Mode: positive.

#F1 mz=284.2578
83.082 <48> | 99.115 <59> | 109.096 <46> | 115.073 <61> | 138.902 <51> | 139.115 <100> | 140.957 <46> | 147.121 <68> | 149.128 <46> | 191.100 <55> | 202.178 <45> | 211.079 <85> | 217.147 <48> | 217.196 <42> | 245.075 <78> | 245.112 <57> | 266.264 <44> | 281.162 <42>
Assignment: Best ion formula, uncertain: C17H34NO2+. Much of the strong signal is not assigned to this ion. tR 6.8 min.

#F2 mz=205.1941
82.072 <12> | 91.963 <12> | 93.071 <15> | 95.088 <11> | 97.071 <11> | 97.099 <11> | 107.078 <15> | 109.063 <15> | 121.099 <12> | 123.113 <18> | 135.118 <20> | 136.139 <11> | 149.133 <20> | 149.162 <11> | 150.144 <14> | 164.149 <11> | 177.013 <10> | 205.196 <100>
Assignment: Composition C15H25+; not identified further. tR 6.8 min.

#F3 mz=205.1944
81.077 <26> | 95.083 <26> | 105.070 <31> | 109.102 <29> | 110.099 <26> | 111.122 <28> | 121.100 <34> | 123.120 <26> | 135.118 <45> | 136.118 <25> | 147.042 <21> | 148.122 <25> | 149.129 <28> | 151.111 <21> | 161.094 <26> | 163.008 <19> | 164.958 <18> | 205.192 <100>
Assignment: Fragments with one fitting formula: 135.118 C10H15+, 109.102 C8H13+, 105.070 C8H9+. Candidate ion formulas, none certain: C15H25+ (25% of fragment height). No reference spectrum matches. tR 6.9 min.

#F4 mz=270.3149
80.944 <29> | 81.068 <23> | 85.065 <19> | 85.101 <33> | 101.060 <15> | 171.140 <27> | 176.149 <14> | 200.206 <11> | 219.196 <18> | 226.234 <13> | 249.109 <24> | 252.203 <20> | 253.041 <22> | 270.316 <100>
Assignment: Best ion formula, uncertain: C18H40N+. Much of the strong signal is not assigned to this ion. tR 6.9 min.

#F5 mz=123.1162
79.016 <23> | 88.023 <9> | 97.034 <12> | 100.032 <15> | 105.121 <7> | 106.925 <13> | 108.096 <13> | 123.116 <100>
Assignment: Best ion formula, uncertain: C9H15+. Possibly formed in the source. tR 6.9 min.

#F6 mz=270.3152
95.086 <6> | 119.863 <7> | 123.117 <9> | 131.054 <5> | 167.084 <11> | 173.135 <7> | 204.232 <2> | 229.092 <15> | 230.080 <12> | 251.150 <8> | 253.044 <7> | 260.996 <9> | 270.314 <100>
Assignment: Composition C18H40N+; not identified further. This scan alone may not settle the call. tR 6.9 min.

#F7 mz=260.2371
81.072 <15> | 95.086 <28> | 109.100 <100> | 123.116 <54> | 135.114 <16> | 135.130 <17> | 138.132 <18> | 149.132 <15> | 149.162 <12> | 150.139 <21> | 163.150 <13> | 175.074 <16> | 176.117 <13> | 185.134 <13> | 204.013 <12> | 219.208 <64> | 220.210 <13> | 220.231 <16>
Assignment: Best ion formula, uncertain: C18H30N+. tR 6.9 min.

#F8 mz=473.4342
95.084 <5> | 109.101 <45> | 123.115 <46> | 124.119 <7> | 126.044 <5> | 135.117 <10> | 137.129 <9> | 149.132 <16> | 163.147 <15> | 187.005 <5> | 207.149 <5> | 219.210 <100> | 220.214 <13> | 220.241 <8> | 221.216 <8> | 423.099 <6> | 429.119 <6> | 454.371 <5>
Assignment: Best ion formula, uncertain: C32H57O2+. (p = 0.84). tR 6.9 min.
Peak assignments: 109.101 = C8H13+; 123.115 = C9H15+; 135.117 = C10H15+; 149.132 = C11H17+; 163.147 = C12H19+; 219.210 = C16H27+

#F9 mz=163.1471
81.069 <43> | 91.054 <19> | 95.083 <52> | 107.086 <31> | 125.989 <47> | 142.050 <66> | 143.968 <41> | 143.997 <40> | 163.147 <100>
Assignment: Composition C12H19+; not identified further. Possibly formed in the source. tR 6.9 min.

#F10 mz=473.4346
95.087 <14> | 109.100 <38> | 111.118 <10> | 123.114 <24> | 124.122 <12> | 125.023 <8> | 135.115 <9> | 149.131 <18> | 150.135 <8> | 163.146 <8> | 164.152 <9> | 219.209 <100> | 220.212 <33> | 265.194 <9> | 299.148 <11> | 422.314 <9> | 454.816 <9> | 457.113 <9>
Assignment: Best ion formula, uncertain: C32H57O2+. This scan alone may not settle the call. (p = 0.82). tR 6.9 min.
Peak assignments: 95.087 = C7H11+; 109.100 = C8H13+; 111.118 = C8H15+; 219.209 = C16H27+

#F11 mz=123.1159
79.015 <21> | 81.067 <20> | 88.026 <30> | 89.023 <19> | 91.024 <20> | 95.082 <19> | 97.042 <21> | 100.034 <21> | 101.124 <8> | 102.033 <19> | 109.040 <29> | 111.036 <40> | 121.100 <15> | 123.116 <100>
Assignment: Best ion formula, uncertain: C9H15+. Possibly formed in the source. Much of the strong signal is not assigned to this ion. tR 6.9 min.

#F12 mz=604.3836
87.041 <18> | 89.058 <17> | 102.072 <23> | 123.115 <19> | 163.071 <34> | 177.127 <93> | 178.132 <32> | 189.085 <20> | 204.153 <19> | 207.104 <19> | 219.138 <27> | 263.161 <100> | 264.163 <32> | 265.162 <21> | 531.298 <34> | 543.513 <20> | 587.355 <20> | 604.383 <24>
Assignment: Best ion formula, uncertain: C34H54NO8+. Much of the strong signal is not assigned to this ion. tR 7.0 min.

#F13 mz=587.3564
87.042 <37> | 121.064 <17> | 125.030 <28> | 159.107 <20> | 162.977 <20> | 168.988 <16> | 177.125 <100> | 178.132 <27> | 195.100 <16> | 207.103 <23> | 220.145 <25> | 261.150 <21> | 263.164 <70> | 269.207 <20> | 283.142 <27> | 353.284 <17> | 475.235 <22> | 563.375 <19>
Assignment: Best ion formula, uncertain: C34H51O8+. Much of the strong signal is not assigned to this ion. tR 7.0 min.

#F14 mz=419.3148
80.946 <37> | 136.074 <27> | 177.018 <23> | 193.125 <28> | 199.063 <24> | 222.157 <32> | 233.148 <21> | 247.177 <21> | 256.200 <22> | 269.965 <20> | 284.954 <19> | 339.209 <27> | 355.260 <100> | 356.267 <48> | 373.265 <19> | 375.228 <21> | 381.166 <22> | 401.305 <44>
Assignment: Best ion formula, uncertain: C26H43O4+. Much of the strong signal is not assigned to this ion. tR 7.0 min.

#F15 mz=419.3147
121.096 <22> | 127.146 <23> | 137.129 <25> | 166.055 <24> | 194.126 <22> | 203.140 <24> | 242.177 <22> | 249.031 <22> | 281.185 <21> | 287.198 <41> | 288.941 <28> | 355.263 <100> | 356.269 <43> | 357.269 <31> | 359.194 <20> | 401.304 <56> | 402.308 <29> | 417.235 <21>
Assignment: Best ion formula, uncertain: C26H43O4+. Much of the strong signal is not assigned to this ion. tR 7.0 min.

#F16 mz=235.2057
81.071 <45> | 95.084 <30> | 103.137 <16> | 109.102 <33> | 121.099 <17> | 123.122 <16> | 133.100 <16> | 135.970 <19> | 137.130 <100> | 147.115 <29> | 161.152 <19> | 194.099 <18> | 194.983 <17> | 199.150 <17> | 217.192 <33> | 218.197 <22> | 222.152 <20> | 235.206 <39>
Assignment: Composition C16H27O+; not identified further. Much of the strong signal is not assigned to this ion. tR 7.1 min.

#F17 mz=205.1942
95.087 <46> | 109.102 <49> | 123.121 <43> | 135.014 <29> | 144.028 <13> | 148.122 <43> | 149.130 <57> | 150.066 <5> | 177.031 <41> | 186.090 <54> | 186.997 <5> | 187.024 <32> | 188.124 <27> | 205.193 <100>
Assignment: Composition C15H25+; not identified further. This scan alone may not settle the call. Much of the strong signal is not assigned to this ion. tR 7.1 min.

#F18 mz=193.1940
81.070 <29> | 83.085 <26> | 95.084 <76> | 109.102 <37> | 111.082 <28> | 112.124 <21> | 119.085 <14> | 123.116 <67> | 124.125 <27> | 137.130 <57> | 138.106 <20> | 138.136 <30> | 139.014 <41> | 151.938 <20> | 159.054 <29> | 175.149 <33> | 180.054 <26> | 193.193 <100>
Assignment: Best ion formula, uncertain: C14H25+. This scan alone may not settle the call. Much of the strong signal is not assigned to this ion. tR 7.1 min.

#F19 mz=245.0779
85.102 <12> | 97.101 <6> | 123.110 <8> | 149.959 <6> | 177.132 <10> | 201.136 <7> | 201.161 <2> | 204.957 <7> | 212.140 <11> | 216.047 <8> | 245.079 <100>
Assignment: Fragments with one fitting formula: 85.102 C6H13+. No formula scored well. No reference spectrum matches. tR 7.1 min.

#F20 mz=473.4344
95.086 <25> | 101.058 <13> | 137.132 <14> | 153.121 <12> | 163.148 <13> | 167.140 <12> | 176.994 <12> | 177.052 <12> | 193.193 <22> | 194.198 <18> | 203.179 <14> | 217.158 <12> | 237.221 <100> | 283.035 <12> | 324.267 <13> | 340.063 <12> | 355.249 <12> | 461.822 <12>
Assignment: The ion at 237.221 would be the monomer if this is a proton-bound dimer. Fragments with one fitting formula: 137.132 C10H17+, 95.086 C7H11+. Candidate ion formulas, none certain: C32H57O2+ (41% of fragment height). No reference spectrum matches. tR 7.1 min.

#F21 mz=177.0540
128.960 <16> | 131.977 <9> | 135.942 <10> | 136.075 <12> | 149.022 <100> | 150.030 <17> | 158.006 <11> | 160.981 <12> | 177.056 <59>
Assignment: Likely formula C10H8O3 ([M+H]+, ion C10H9O3+). This scan alone may not settle the call. (p = 0.89). tR 7.1 min.
Peak assignments: 149.022 = C8H5O3+ (C2H4 lost); 177.056 = precursor
Structure candidates, most likely first: Dimethyl phthalate, COC(=O)c1ccccc1C(=O)OC as [M+H-H2O]+ (16%); 2,3-dihydrofuro[2,3-g][1,4]benzodioxine, c1cc2cc3c(cc2o1)OCCO3 as [M+H]+ (3%); other (81%)

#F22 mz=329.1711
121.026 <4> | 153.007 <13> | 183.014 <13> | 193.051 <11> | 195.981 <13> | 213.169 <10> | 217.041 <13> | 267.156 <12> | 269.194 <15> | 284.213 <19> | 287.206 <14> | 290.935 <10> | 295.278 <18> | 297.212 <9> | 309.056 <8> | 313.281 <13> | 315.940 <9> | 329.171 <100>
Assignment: Best ion formula, uncertain: C18H26NaO4+. This ion alone may not settle the call. Much of the strong signal is not assigned to this ion. tR 7.2 min.

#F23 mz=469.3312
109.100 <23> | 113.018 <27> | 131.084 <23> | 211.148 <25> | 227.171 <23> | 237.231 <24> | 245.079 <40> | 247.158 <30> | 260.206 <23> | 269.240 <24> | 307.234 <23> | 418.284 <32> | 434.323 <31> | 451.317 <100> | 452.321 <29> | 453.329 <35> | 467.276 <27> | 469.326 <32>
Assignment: Best ion formula, uncertain: C30H45O4+. Much of the strong signal is not assigned to this ion. tR 7.2 min.

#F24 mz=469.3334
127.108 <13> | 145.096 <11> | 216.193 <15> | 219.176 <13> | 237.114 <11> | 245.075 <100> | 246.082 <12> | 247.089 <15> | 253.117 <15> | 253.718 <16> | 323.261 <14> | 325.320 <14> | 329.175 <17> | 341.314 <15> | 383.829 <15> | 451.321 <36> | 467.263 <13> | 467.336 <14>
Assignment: Losses from the precursor: H2O to 451.321. Fragments with one fitting formula: 145.096 C6H13N2O2+. No formula scored well. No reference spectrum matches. tR 7.2 min.

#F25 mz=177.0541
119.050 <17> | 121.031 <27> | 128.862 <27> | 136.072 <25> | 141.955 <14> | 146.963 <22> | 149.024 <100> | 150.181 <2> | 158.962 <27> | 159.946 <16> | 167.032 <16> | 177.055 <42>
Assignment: Likely formula C10H8O3 ([M+H]+, ion C10H9O3+). tR 7.2 min.

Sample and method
Species named by the depositors: Homo sapiens
Instrument: maXis
Study design: Personal beauty products brought in by volunteers were analysed by LC-MS/MS to catalogue ingredients that later appear on skin. The products were sampled before the study (T0) and when volunteers returned to their normal routine (weeks 7-9). Each run is one product from one volunteer.
Sample: method: UPLC-Q-TOF maXis positive mode; material: personal beauty product
Dataset: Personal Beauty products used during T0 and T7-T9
